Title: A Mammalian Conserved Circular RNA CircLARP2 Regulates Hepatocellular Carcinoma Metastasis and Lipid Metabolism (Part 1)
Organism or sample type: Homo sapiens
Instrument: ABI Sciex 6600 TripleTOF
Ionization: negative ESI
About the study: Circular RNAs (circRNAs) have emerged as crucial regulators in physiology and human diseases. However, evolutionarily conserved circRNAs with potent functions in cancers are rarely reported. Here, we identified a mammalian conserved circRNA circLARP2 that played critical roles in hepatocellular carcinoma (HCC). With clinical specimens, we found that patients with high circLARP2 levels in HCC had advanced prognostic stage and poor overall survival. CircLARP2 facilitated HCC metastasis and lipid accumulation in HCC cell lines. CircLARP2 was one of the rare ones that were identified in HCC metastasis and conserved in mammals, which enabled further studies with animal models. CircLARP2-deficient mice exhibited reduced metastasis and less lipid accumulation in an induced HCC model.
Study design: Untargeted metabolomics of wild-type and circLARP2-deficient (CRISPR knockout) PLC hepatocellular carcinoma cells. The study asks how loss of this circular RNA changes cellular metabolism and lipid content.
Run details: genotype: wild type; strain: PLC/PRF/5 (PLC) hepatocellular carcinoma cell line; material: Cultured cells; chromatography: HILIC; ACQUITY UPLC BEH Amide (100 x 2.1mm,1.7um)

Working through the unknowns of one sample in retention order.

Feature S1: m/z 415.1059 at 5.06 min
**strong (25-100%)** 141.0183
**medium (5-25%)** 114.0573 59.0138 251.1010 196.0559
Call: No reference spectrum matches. No confident formula. Fragments with one fitting formula: 114.0573 C5H8NO2-, 59.0138 C2H3O2-.

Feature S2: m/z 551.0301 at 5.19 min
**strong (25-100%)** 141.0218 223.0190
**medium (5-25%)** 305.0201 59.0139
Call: Reads as salt cluster ion (C14H21O14Na6-). Estimated probability 0.94.

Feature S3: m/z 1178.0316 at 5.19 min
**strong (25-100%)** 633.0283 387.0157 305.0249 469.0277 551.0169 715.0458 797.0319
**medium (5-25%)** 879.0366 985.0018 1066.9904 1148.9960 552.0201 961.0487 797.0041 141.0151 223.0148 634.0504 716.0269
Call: Ion formula probably C76H137O8-. Much of the strong signal is not assigned to this ion. The spectrum may be mixed.

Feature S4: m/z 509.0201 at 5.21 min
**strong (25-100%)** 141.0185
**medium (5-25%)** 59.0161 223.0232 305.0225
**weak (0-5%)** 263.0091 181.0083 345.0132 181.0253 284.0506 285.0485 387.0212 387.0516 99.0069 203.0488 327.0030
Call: Reads as salt cluster ion (C12H19O13Na6-). Estimated probability 0.65.

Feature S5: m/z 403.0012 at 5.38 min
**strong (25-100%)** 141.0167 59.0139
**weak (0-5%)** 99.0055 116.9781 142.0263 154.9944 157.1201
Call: Reads as salt cluster ion (C8H15O12PNa3-). Estimated probability 0.97.

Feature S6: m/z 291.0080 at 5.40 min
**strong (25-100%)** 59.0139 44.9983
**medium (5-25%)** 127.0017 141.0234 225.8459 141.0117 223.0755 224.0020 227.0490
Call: Ion formula probably C7H14Cl2N2O4P-.

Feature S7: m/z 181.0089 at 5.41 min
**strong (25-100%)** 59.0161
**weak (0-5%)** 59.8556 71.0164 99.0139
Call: Reads as salt cluster ion (C4H7O5Na2-). A better scan would help confirm this. Estimated probability 0.95.

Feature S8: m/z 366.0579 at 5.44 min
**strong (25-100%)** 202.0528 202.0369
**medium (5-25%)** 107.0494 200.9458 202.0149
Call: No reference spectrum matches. Formula candidates: C11H16N3O9S- (100% of fragment height).

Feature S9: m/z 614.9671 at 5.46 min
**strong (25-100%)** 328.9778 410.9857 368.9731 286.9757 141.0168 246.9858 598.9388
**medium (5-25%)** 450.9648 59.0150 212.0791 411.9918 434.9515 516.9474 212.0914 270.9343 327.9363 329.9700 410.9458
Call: Likely inorganic or metal-containing ion. Estimated probability 0.65.

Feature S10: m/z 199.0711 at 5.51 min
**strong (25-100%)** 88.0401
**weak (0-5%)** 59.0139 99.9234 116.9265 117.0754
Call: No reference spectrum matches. Formula candidates: C8H11N2O4- (76% of fragment height). Fragments with one fitting formula: 88.0401 C3H6NO2-.

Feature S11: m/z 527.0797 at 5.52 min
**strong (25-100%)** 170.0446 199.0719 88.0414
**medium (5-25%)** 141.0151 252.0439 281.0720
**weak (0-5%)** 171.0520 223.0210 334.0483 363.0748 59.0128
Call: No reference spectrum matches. Formula candidates: C20H19N2O15- (100% of fragment height). Fragments with one fitting formula: 88.0414 C3H6NO2-.

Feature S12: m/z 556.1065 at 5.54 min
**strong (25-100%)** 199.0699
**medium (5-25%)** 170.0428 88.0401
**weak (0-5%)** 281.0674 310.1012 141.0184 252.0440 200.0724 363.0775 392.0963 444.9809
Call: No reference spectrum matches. Formula candidates: C19H27NO16P- (96% of fragment height). Fragments with one fitting formula: 88.0401 C3H6NO2-.

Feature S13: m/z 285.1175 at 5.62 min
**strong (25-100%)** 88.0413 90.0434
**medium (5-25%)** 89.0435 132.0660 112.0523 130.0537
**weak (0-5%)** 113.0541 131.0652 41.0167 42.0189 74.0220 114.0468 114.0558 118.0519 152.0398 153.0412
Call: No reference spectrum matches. No confident formula. Fragments with one fitting formula: 132.0660 C5H10NO3-, 88.0413 C3H6NO2-.

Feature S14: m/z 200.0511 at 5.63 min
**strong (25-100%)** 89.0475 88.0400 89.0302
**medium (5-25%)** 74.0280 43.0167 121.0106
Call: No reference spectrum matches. Formula candidates: C7H10N3O2S- (87% of fragment height). Fragments with one fitting formula: 88.0400 C3H6NO2-.

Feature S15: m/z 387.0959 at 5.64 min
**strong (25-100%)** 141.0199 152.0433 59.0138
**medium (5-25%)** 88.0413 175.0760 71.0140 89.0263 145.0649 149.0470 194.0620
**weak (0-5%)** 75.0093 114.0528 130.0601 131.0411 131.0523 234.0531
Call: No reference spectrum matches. No confident formula. Fragments with one fitting formula: 88.0413 C3H6NO2-, 71.0140 C3H3O2-, 59.0138 C2H3O2-.

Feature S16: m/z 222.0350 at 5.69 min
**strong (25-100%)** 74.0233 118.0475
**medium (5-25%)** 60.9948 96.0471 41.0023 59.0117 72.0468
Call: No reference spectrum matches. No confident formula. Fragments with one fitting formula: 41.0023 C2HO-.

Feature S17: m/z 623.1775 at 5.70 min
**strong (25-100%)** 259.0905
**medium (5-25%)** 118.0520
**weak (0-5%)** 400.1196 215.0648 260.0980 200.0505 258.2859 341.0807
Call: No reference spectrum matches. Formula candidates: C24H35N2O15S- (94% of fragment height).

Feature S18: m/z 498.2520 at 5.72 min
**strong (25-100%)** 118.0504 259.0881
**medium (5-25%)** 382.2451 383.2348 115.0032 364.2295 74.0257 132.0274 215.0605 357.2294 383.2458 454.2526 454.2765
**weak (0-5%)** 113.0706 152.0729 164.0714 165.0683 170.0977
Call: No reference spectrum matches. No confident formula. Fragments with one fitting formula: 118.0504 C4H8NO3-, 115.0032 C4H3O4-, 74.0257 C2H4NO2-.

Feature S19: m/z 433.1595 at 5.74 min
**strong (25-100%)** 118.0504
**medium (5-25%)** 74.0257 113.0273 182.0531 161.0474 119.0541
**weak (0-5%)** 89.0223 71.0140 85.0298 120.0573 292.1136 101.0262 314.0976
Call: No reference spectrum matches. Formula candidates: C25H25N2O3S- (95% of fragment height). Fragments with one fitting formula: 118.0504 C4H8NO3-, 74.0257 C2H4NO2-.

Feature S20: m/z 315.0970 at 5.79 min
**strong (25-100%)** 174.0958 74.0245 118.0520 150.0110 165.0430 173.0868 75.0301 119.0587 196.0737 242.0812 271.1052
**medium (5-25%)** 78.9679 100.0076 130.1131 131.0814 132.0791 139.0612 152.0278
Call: Likely formula C14H18N2O5 ([M+Na-2H]-, ion C14H16N2NaO5-). Another ion of the same compound would help confirm this. Estimated probability 0.71.
Peak formulas, by exact mass: 271.1052 C13H16N2NaO3- loss of CO2; 196.0737 C11H11NNaO-; 165.0430 C9H6N2Na-; 139.0612 C4H11O5-; 132.0791 C7H11NNa-; 131.0814 C5H11N2O2-; 119.0587 C5H8N2Na-; 118.0520 C4H8NO3-; 74.0245 C2H4NO2-

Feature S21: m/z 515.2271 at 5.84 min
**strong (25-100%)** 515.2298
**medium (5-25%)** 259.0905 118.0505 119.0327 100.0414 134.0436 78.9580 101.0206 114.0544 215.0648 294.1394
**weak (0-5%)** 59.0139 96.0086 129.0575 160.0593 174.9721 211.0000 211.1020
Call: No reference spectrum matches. No confident formula. Fragments with one fitting formula: 118.0505 C4H8NO3-, 100.0414 C4H6NO2-, 59.0139 C2H3O2-.

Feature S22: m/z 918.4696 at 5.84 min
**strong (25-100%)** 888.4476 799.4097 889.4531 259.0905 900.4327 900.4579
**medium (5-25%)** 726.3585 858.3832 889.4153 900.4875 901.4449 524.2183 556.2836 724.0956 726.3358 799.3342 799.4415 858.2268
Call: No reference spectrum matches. No confident formula. Mass differences fit NH3 to 901.4449, H2O to 900.4579.

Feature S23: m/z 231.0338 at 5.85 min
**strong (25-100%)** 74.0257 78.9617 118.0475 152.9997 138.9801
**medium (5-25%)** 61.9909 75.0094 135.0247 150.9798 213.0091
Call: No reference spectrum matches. No confident formula. Fragments with one fitting formula: 75.0094 C2H3O3-.

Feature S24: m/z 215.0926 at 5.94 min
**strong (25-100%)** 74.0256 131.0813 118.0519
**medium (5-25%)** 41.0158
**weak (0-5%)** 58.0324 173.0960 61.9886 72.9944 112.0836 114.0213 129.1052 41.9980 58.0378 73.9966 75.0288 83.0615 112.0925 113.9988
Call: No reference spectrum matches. No confident formula.

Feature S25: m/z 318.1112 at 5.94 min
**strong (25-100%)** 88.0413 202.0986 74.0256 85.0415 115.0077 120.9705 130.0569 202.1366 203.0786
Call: [M-H]- of C15H17N3O5; probably Tryptophyl-Aspartate, NC(Cc1c[nH]c2ccccc12)C(=O)NC(CC(=O)O)C(=O)O or a near isomer. Estimated probability 0.70.
Possible structures for C15H17N3O5 [M-H]- (probability): Tryptophyl-Aspartate, NC(Cc1c[nH]c2ccccc12)C(=O)NC(CC(=O)O)C(=O)O 70%; not listed 30%
Peak formulas, by exact mass: 202.1366 C12H16N3-; 202.0986 C11H12N3O-; 88.0413 C3H6NO2-; 85.0415 C3H5N2O-; 74.0256 C2H4NO2-
